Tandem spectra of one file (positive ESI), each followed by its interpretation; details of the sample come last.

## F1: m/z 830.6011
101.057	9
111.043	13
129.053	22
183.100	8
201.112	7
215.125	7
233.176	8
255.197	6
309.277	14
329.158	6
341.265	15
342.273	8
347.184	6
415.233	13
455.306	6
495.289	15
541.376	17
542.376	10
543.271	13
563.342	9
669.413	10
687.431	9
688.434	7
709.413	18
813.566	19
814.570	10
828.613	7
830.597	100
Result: Tentative composition C45H84NO12+. This scan alone may not settle the call. Confidence 0.76. Retention time: 559 s.
Peaks: 111.043 C6H7O2+ | 129.053 C6H9O3+ | 183.100 C10H15O3+ | 201.112 C10H17O4+ | 215.125 C11H19O4+ | 309.277 C20H37O2+ | 329.158 C16H25O7+ | 341.265 C20H37O4+ | 347.184 C20H27O5+ | 415.233 C21H35O8+ | 541.376 C30H53O8+ | 563.342 C28H51O11+ | 687.431 C36H63O12+ | 813.566 C45H81O12+ loss of NH3 | 814.570 C44H80NO12+ loss of CH4 | 830.597 C45H84NO12+ precursor

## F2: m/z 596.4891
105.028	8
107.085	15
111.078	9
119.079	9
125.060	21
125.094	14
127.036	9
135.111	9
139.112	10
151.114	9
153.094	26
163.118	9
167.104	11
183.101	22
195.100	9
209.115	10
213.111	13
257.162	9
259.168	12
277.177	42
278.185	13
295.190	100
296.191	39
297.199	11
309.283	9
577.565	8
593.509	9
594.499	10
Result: Likely formula C35H62O6 ([M+NH4]+, ion C35H66NO6+). This scan alone may not settle the call. Confidence 0.79. Retention time: 560 s.
Peaks: 107.085 C8H11+ | 111.078 C7H11O+ | 125.060 C7H9O2+ | 125.094 C8H13O+ | 139.112 C9H15O+ | 167.104 C10H15O2+ | 183.101 C10H15O3+ | 195.100 C11H15O3+ | 209.115 C12H17O3+ | 213.111 C11H17O4+ | 259.168 C17H23O2+ | 277.177 C17H25O3+ | 295.190 C17H27O4+

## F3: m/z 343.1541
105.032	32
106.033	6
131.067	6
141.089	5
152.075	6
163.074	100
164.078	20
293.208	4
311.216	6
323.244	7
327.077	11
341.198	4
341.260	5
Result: Tentatively Di(propylene glycol) dibenzoate, CC(COCC(C)OC(=O)c1ccccc1)OC(=O)c1ccccc1 or a related isomer (C20H22O5, [M+H]+). This scan alone may not settle the call. Confidence 0.65. Retention time: 564 s.
Peaks: 105.032 C7H5O+ | 141.089 C8H13O2+ | 163.074 C10H11O2+
Ranked candidates for C20H22O5 [M+H]+: Di(propylene glycol) dibenzoate, CC(COCC(C)OC(=O)c1ccccc1)OC(=O)c1ccccc1, p=0.41 | 3-(3-benzoyloxypropoxy)propyl benzoate, O=C(OCCCOCCCOC(=O)c1ccccc1)c1ccccc1, p=0.09 | 2-(2-benzoyloxypropoxy)propyl benzoate, CC(COC(=O)c1ccccc1)OCC(C)OC(=O)c1ccccc1, p=0.07 | not listed, p=0.43

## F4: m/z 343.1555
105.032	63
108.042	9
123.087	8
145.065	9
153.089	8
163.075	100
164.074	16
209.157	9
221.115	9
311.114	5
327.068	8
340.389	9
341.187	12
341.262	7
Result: Tentatively Di(propylene glycol) dibenzoate, CC(COCC(C)OC(=O)c1ccccc1)OC(=O)c1ccccc1 or a related isomer (C20H22O5, [M+H]+). This scan alone may not settle the call. Confidence 0.68. Retention time: 566 s.
Peaks: 105.032 C7H5O+ | 145.065 C10H9O+ | 153.089 C9H13O2+ | 163.075 C10H11O2+ | 221.115 C13H17O3+
Ranked candidates for C20H22O5 [M+H]+: Di(propylene glycol) dibenzoate, CC(COCC(C)OC(=O)c1ccccc1)OC(=O)c1ccccc1, p=0.44 | 2-(2-benzoyloxypropoxy)propyl benzoate, CC(COC(=O)c1ccccc1)OCC(C)OC(=O)c1ccccc1, p=0.08 | 3-(3-benzoyloxypropoxy)propyl benzoate, O=C(OCCCOCCCOC(=O)c1ccccc1)c1ccccc1, p=0.07 | 2-(1-benzoyloxypropan-2-yloxy)propyl benzoate, CC(COC(=O)c1ccccc1)OC(C)COC(=O)c1ccccc1, p=0.06 | not listed, p=0.35

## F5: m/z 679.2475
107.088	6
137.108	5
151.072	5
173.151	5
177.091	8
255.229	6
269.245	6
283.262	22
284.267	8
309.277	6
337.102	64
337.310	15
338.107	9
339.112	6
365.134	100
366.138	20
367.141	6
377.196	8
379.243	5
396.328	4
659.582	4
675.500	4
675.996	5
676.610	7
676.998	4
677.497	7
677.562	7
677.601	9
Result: Tentative composition C35H35N8O5S+. Confidence 0.58. Retention time: 577 s.
Peaks: 137.108 C8H13N2+
Ranked candidates for C35H34N8O5S [M+H]+: [C-]#[N+]C(=Cc1cc2c(s1)-c1ccc(N(C)CCOC(=O)NCc3ccc(COc4nc(N)nc5nc[nH]c45)cc3)cc1C2(C)C)C(=O)OC, p=0.20 | COC(=O)C(C#N)=Cc1cc2c(s1)-c1ccc(N(C)CCOC(=O)NCc3ccc(COc4nc(N)nc5nc[nH]c45)cc3)cc1C2(C)C, p=0.06 | not listed, p=0.74

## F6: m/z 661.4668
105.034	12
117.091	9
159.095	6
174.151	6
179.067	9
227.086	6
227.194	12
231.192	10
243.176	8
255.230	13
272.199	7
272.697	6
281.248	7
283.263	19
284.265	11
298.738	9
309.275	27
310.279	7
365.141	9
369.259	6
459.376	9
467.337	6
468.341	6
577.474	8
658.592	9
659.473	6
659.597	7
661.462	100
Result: Tentative composition C37H66NaO8+. Another ion of the same compound would help confirm this. Confidence 0.67. Retention time: 587 s.
Peaks: 105.034 C7H5O+ | 117.091 C6H13O2+ | 179.067 C8H12NaO3+ | 231.192 C13H27O3+ | 255.230 C16H31O2+ | 281.248 C18H33O2+ | 283.263 C18H35O2+ | 661.462 C37H66NaO8+ precursor

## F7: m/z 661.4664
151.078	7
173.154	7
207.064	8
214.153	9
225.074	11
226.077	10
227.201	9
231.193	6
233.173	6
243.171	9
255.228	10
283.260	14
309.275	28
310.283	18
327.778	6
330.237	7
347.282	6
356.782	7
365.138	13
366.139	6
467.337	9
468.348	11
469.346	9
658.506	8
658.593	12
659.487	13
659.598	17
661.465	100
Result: Tentative composition C37H66NaO8+. Another ion of the same compound would help confirm this. Confidence 0.69. Retention time: 588 s.
Peaks: 173.154 C10H21O2+ | 227.201 C14H27O2+ | 231.193 C13H27O3+ | 233.173 C12H25O4+ | 255.228 C16H31O2+ | 283.260 C18H35O2+ | 661.465 C37H66NaO8+ precursor

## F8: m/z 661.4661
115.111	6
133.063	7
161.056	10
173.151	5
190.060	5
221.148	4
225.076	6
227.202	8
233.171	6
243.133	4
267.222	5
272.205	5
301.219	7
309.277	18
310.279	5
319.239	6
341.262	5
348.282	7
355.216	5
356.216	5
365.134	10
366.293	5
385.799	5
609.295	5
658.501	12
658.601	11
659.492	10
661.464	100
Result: Likely formula C37H66O8 ([M+Na]+, ion C37H66NaO8+). Another ion of the same compound would help confirm this. Confidence 0.75. Retention time: 591 s.
Peaks: 115.111 C7H15O+ | 161.056 C8H10NaO2+ | 173.151 C10H21O2+ | 221.148 C12H22NaO2+ | 225.076 C11H13O5+ | 227.202 C14H27O2+ | 233.171 C12H25O4+ | 243.133 C14H20NaO2+ | 341.262 C18H38NaO4+ | 661.464 C37H66NaO8+ precursor

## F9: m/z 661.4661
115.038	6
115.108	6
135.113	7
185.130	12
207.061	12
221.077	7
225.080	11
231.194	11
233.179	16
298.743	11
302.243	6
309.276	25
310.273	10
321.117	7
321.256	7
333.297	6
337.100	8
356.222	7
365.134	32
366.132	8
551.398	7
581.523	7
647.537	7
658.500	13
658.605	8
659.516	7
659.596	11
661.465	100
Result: Likely formula C37H66O8 ([M+Na]+, ion C37H66NaO8+). Another ion of the same compound would help confirm this. Confidence 0.75. Retention time: 592 s.
Peaks: 207.061 C9H12NaO4+ | 221.077 C10H14NaO4+ | 231.194 C13H27O3+ | 333.297 C19H41O4+ | 661.465 C37H66NaO8+ precursor

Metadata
Organism: Homo sapiens
MS platform: maXis
Sample: material: skin swab
Dataset: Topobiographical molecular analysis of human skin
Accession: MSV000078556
